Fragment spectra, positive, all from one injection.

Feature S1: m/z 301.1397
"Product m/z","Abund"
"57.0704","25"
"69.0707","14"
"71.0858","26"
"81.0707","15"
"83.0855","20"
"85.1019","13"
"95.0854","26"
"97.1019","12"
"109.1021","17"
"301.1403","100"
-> Likely formula C16H22O4 ([M+Na]+, ion C16H22NaO4+). tR 319 s.
Fragment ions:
  m/z 301.1403 precursor
  m/z 109.1021 C8H13+
  m/z 97.1019 C7H13+
  m/z 95.0854 C7H11+
  m/z 85.1019 C6H13+
  m/z 83.0855 C6H11+
  m/z 81.0707 C6H9+
  m/z 71.0858 C5H11+
  m/z 69.0707 C5H9+
  m/z 57.0704 C4H9+

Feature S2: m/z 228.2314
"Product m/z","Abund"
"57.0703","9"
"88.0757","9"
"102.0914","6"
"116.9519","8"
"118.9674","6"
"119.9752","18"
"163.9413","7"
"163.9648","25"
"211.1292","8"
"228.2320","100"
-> Ion formula C14H30NO+; adduct and structure open. A better scan would help confirm this. tR 320 s.

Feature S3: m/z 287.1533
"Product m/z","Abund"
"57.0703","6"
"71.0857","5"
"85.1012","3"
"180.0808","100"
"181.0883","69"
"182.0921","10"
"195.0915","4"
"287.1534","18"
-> Likely formula C20H18N2 ([M+H]+, ion C20H19N2+). tR 321 s.
Fragment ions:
  m/z 287.1534 precursor
  m/z 181.0883 C13H11N+•
  m/z 180.0808 C13H10N+
  m/z 71.0857 C5H11+
  m/z 57.0703 C4H9+

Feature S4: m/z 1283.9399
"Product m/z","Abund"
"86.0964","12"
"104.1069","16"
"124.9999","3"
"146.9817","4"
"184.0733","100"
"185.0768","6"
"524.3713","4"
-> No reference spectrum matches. Formula: undetermined. Small ions: 104.1069 C5H14NO+, 86.0964 C5H12N+. tR 322 s.

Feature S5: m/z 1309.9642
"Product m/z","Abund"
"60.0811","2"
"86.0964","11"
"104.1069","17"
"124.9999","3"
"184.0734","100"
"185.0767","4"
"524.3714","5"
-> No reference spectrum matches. Formula: undetermined. Small ions: 104.1069 C5H14NO+, 86.0964 C5H12N+. tR 322 s.

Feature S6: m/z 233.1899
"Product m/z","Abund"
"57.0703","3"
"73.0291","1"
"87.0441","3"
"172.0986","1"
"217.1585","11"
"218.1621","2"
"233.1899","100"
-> Best ion formula, uncertain: C16H25O+. A better scan would help confirm this. tR 322 s.
Fragment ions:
  m/z 233.1899 precursor
  m/z 217.1585 C15H21O+ loss of CH4
  m/z 57.0703 C4H9+

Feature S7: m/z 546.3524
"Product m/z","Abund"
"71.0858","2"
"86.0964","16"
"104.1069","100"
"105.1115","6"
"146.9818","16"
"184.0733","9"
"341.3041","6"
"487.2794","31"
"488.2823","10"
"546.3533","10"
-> Likely formula C26H54NO7P ([M+Na]+, ion C26H54NNaO7P+). Class: Glycerophospholipids. tR 324 s.
Fragment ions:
  m/z 546.3533 precursor
  m/z 487.2794 C23H45NaO7P+ loss of C3H9N
  m/z 341.3041 C21H41O3+
  m/z 146.9818 C2H5NaO4P+
  m/z 104.1069 C5H14NO+
  m/z 86.0964 C5H12N+

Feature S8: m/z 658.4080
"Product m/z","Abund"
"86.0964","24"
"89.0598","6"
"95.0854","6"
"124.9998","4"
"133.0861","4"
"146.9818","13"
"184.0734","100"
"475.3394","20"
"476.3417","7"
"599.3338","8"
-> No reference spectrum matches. Formula: undetermined. Small ions: 95.0854 C7H11+, 89.0598 C4H9O2+, 86.0964 C5H12N+. tR 324 s.

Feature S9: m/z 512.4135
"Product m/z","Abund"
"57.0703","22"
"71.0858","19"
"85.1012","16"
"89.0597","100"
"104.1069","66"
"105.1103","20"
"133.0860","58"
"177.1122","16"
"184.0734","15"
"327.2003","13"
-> Ion formula C26H58NO8+; adduct and structure open. Class: Organooxygen compounds. A better scan would help confirm this. tR 325 s.
Fragment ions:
  m/z 327.2003 C14H31O8+
  m/z 184.0734 C9H12O4+•
  m/z 177.1122 C8H17O4+
  m/z 133.0860 C6H13O3+
  m/z 89.0597 C4H9O2+
  m/z 85.1012 C6H13+
  m/z 71.0858 C5H11+
  m/z 57.0703 C4H9+

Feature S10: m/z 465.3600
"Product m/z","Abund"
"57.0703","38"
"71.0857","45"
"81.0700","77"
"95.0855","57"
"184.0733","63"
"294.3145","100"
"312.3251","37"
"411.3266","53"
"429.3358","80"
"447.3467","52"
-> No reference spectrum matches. Formula: undetermined. Mass differences fit 3 H2O to 411.3266. Small ions: 95.0855 C7H11+, 81.0700 C6H9+, 71.0857 C5H11+, 57.0703 C4H9+. tR 325 s.

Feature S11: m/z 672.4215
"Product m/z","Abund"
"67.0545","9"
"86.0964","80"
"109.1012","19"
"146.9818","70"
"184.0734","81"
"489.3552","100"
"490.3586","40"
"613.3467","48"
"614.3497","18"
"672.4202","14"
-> Tentatively the lipid PC 25:1;O (C33H64NO9P, [M+Na]+). tR 327 s.
Fragment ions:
  m/z 672.4202 precursor
  m/z 613.3467 C30H55NaO9P+ loss of C3H9N
  m/z 146.9818 C2H5NaO4P+
  m/z 109.1012 C8H13+
  m/z 86.0964 C5H12N+
  m/z 67.0545 C5H7+

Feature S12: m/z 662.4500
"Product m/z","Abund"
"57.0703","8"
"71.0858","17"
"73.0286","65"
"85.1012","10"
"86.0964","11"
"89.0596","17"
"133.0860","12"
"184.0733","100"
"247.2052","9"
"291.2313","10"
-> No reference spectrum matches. Formula: undetermined. Small ions: 89.0596 C4H9O2+, 86.0964 C5H12N+, 85.1012 C6H13+, 73.0286 C3H5O2+, 71.0858 C5H11+, 57.0703 C4H9+. tR 328 s.

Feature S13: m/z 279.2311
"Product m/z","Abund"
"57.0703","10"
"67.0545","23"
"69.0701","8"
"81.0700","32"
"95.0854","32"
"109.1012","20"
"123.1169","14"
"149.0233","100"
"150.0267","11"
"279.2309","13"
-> Ion formula C18H31O2+; adduct and structure open. Class: Fatty Acyls. tR 330 s.
Fragment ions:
  m/z 279.2309 precursor
  m/z 123.1169 C9H15+
  m/z 109.1012 C8H13+
  m/z 95.0854 C7H11+
  m/z 81.0700 C6H9+
  m/z 69.0701 C5H9+
  m/z 67.0545 C5H7+
  m/z 57.0703 C4H9+

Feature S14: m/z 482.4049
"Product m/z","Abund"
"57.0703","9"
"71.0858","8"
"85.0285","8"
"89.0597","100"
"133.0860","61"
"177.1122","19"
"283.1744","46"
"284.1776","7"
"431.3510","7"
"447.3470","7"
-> Likely formula C25H52O7 ([M+NH4]+, ion C25H56NO7+). tR 331 s.
Chance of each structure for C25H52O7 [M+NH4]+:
  CCCCCCCCCCCCCOCCOCCOCCOCCOCCOCCO (13%)
  CCCCCCCCCCCC(C)OCCOCCOCCOCCOCCOCCO (in silico) (7%)
  other (80%)
Fragment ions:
  m/z 283.1744 C12H27O7+
  m/z 85.0285 C4H5O2+
  m/z 71.0858 C5H11+
  m/z 57.0703 C4H9+

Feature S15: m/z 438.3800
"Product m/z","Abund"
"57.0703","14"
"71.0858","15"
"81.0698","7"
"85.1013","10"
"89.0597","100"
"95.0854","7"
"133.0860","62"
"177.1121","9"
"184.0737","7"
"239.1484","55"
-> Likely formula C23H48O6 ([M+NH4]+, ion C23H52NO6+). Class: Organooxygen compounds. tR 332 s.
Chance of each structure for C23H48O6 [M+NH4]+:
  2-[2-[2-[2-(2-tridecoxyethoxy)ethoxy]ethoxy]ethoxy]ethanol, CCCCCCCCCCCCCOCCOCCOCCOCCOCCO (13%)
  CCCCCCCCCCCC(C)OCCOCCOCCOCCOCCO (in silico) (8%)
  CCCCCCCC(CCCCC)OCCOCCOCCOCCOCCO (3%)
  other (76%)
Fragment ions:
  m/z 239.1484 C10H23O6+
  m/z 95.0854 C7H11+
  m/z 85.1013 C6H13+
  m/z 81.0698 C6H9+
  m/z 71.0858 C5H11+
  m/z 57.0703 C4H9+

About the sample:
Species: Homo sapiens
Acquired on: Q Exactive
Preparation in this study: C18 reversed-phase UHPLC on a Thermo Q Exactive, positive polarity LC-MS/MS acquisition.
Method: C18 RP-UHPLC, positive mode, Q Exactive
Material: blood plasma
Project: ONR HumanStudy
